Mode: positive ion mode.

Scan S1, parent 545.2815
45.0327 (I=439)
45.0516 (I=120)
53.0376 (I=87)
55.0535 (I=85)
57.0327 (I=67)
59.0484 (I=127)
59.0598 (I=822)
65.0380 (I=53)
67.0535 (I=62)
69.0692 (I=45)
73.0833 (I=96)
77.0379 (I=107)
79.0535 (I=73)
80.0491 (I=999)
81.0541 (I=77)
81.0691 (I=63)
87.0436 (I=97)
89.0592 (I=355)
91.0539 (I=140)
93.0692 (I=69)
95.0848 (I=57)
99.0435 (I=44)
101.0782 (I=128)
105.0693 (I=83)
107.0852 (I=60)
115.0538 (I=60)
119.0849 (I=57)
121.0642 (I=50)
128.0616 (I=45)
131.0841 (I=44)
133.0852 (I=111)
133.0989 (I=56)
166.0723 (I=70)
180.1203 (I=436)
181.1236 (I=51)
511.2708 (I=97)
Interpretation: Tentative composition C23H45O14+. This spectrum alone may not be enough to confirm it. Some main peaks are unassigned, so the spectrum may be mixed. Retention time: 8.6 min.

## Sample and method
Species named by the depositors: Water
Preparation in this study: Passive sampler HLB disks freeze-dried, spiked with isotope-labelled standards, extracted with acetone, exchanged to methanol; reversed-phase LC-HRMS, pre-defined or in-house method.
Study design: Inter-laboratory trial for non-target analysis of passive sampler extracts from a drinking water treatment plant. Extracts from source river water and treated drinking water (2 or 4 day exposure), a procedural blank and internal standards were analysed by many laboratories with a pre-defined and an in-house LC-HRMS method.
Material: river water passive sampler extract
Method: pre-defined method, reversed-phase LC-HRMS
